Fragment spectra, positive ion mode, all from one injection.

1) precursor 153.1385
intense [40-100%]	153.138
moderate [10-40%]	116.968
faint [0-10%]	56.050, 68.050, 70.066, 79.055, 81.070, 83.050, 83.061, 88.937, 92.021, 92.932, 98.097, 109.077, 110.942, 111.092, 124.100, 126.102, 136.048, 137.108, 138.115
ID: Composition C9H17N2+; not identified further. Observed at 607 s.

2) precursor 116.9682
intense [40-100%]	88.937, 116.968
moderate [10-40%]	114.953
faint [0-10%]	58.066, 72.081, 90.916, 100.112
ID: Likely inorganic or metal-containing ion. Observed at 627 s.

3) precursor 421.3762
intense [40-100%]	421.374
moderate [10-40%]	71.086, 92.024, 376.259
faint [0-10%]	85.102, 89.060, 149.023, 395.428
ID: By mass alone: 92.024 C4H2N3+, 89.060 C4H9O2+, 85.102 C6H13+, 71.086 C5H11+. Commonly read as 89.060 (polyethylene glycol unit), though other structures fit. Observed at 621 s.

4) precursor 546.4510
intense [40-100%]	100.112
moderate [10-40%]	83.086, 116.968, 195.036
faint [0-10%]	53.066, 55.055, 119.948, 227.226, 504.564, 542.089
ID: Ranked ion formulas (unconfirmed): C34H60NO4+ 0.83. Under C34H60NO4+: fragment formulas: 100.112 C6H14N+, 83.086 C6H11+. Observed at 618 s.

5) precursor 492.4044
intense [40-100%]	57.071 [C4H9+], 71.086 [C5H11+], 85.102 [C6H13+], 149.023 [C8H5O3+], 251.046, 307.111, 363.172, 475.295
moderate [10-40%]	59.061, 83.086 [C6H11+], 92.019, 92.025 [C6H4O+•], 99.117 [C7H15+], 100.113, 141.163 [C10H21+], 419.232
faint [0-10%]	67.055 [C5H7+], 81.070 [C6H9+], 93.070 [C7H9+], 94.969, 95.086 [C7H11+], 167.033, 173.174, 252.048, 289.178, 364.173, 397.953, 492.402 [C30H54NO4+ (precursor)]
ID: Tentative composition C30H54NO4+. Observed at 609 s.

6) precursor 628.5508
intense [40-100%]	69.071 [C5H9+], 81.071 [C6H9+], 83.086 [C6H11+], 95.086 [C7H11+], 97.102 [C7H13+], 116.968, 195.036, 245.227 [C18H29+], 263.237, 281.248 [C18H33O2+], 299.259 [C18H35O3+]
moderate [10-40%]	57.071 [C4H9+], 67.055 [C5H7+], 71.086 [C5H11+], 73.029 [C3H5O2+], 89.060, 92.019, 92.025, 93.070 [C7H9+], 107.086 [C8H11+], 109.101 [C8H13+], 111.117 [C8H15+], 123.117 [C9H15+], 175.147, 239.000, 240.003, 295.263 [C19H35O2+], 313.274 [C19H37O3+]
ID: Likely formula C37H70O6 ([M+NH4]+, ion C37H74NO6+). Observed at 612 s.

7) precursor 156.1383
intense [40-100%]	58.066 [C3H8N+ (loss of C6H10O)], 98.097 [C6H12N+ (loss of C3H6O)], 156.138 [C9H18NO+ (precursor)]
moderate [10-40%]	97.076, 114.953
faint [0-10%]	56.050, 67.055, 70.066, 71.061, 73.077, 74.060, 81.070 [C6H9+ (loss of C3H9NO)], 88.937, 92.021, 96.081, 97.065, 99.081, 110.071, 111.092, 128.968
ID: [M+H]+ of C9H17NO; best candidate, uncertain: Triacetonamine, CC1(C)CC(=O)CC(C)(C)N1. Observed at 610 s.
Ranked candidates for C9H17NO [M+H]+: Triacetonamine, CC1(C)CC(=O)CC(C)(C)N1 (65%) | other (35%)

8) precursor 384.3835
intense [40-100%]	296.294, 384.384 [C24H50NO2+ (precursor)]
moderate [10-40%]	57.071 [C4H9+], 58.066 [C3H8N+], 92.023, 103.076 [C5H11O2+], 170.190 [C11H24N+], 184.206 [C12H26N+], 314.304
faint [0-10%]	55.055 [C4H7+], 59.050 [C3H7O+], 60.045 [C2H6NO+], 61.087, 69.070 [C5H9+], 71.086 [C5H11+], 81.070 [C6H9+], 85.102 [C6H13+], 88.048, 90.977, 95.086 [C7H11+], 109.101 [C8H13+], 132.066, 142.159 [C9H20N+], 156.175 [C10H22N+], 198.222 [C13H28N+ (loss of C11H22O2)], 211.031, 232.280, 248.967
ID: Composition C24H50NO2+; not identified further. Observed at 612 s.

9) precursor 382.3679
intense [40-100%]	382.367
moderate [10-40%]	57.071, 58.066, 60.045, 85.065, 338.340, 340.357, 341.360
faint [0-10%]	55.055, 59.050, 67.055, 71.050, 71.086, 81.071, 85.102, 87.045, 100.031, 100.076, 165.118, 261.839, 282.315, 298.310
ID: By mass alone: 100.076 C5H10NO+, 87.045 C4H7O2+, 85.102 C6H13+, 85.065 C5H9O+, 81.071 C6H9+, 71.086 C5H11+, 71.050 C4H7O+, 67.055 C5H7+, 58.066 C3H8N+, 57.071 C4H9+. Observed at 626 s.

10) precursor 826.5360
intense [40-100%]	86.097 [C5H12N+], 146.982 [C2H5NaO4P+], 184.073
moderate [10-40%]	125.000, 643.461, 767.461, 826.534 [C46H78NNaO8P+ (precursor)]
faint [0-10%]	60.082 [C3H10N+], 67.055 [C5H7+], 69.071, 71.074, 79.055 [C6H7+], 81.070 [C6H9+], 87.100, 91.055 [C7H7+], 93.070 [C7H9+], 95.086 [C7H11+], 105.070, 107.086, 109.101, 119.086, 121.101, 133.102, 185.077, 642.518, 644.470, 766.504, 808.578
ID: Tentative composition C46H78NNaO8P+. Observed at 609 s.

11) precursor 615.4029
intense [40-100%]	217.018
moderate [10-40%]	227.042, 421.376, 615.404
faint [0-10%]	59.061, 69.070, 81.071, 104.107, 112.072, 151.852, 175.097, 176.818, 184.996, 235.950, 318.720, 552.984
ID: By mass alone: 104.107 C5H14NO+, 69.070 C5H9+. Observed at 610 s.

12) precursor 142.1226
intense [40-100%]	84.081 [C5H10N+ (loss of C3H6O)], 142.123 [C8H16NO+ (precursor)]
moderate [10-40%]	58.066 [C3H8N+ (loss of C5H8O)], 71.061, 72.045 [C3H6NO+ (loss of C5H10)]
faint [0-10%]	53.999, 55.055, 57.071 [C4H9+ (loss of C4H7NO)], 60.045, 64.071, 66.010, 71.086 [C5H11+ (loss of C3H5NO)], 72.082, 82.066, 83.050, 83.086 [C6H11+ (loss of C2H5NO)], 85.085, 92.019, 95.086, 98.985, 99.081, 100.113 [C6H14N+ (loss of C2H2O)], 100.937, 102.092, 125.107
ID: Likely formula C8H15NO ([M+H]+, ion C8H16NO+). Observed at 608 s.

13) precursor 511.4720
intense [40-100%]	57.071 [C4H9+], 71.086 [C5H11+], 85.029 [C4H5O2+], 85.102 [C6H13+], 469.328, 470.331
moderate [10-40%]	101.060 [C5H9O2+], 111.044 [C6H7O2+], 129.054 [C6H9O3+], 147.065 [C6H11O4+], 311.259 [C19H35O3+]
faint [0-10%]	52.025, 55.055 [C4H7+], 60.082, 89.060, 92.020, 116.155, 127.148, 133.086, 299.254, 316.368, 471.335, 511.471 [C32H63O4+ (precursor)]
ID: Composition C32H63O4+; not identified further. Class: Fatty Acyls. Observed at 622 s.

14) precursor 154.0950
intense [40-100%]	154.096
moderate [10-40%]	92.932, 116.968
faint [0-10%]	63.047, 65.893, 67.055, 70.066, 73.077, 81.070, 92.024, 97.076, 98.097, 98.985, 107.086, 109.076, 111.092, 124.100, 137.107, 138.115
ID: By mass alone: 73.077 C3H9N2+. Observed at 611 s.

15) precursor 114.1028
intense [40-100%]	71.061 [C3H7N2+ (loss of C2H5N)], 114.103 [C5H12N3+ (precursor)]
moderate [10-40%]	72.081 [C4H10N+ (loss of CH2N2)], 88.937, 96.081
faint [0-10%]	55.019, 55.055, 56.050, 57.071, 58.066 [C3H8N+ (loss of C2H4N2)], 69.034, 69.070, 70.066 [C4H8N+ (loss of CH4N2)], 72.045, 73.029, 74.097, 79.055, 81.058, 83.086, 86.084, 92.022, 94.065, 97.084, 98.097
ID: Likely formula C5H11N3 ([M+H]+, ion C5H12N3+). Observed at 626 s.

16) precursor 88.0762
intense [40-100%]	88.076 [C4H10NO+ (precursor)]
moderate [10-40%]	70.066 [C4H8N+ (loss of H2O)], 72.045 [C3H6NO+ (loss of CH4)]
faint [0-10%]	58.066, 71.050, 72.081, 72.999
ID: Likely formula C4H9NO ([M+H]+, ion C4H10NO+). Observed at 625 s.

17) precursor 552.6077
intense [40-100%]	552.607 [C37H78NO+ (precursor)]
faint [0-10%]	55.055 [C4H7+], 57.071 [C4H9+], 58.066 [C3H8N+], 69.070 [C5H9+], 71.086 [C5H11+], 83.086 [C6H11+], 85.102 [C6H13+], 95.086 [C7H11+], 282.315, 284.331, 285.335, 300.327 [C19H42NO+], 534.598 [C37H76N+ (loss of H2O)]
ID: Likely formula C37H77NO ([M+H]+, ion C37H78NO+). Observed at 613 s.
Ranked candidates for C37H77NO [M+H]+: CCCCCCCCCCCCCCCCCCN(C)CC(O)CCCCCCCCCCCCCCCC (in silico) (12%) | other (88%)

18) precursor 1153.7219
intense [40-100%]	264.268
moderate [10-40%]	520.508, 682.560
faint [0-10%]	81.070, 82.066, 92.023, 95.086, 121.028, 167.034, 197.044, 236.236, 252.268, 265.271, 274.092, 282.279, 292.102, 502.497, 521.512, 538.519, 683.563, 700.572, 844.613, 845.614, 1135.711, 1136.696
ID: Composition C57H105N2O21+; not identified further. A better scan would help confirm this. Observed at 619 s.

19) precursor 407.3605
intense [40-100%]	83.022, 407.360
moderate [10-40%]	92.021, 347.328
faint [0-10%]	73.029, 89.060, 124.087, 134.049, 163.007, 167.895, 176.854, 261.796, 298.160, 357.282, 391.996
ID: By mass alone: 89.060 C4H9O2+, 73.029 C3H5O2+. Observed at 626 s.

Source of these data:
Organism: Homo sapiens
Acquired on: Q-Exactive MS
Study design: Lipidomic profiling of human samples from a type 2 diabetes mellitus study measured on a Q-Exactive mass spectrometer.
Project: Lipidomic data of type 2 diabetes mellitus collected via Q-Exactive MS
Keywords: metabolomics
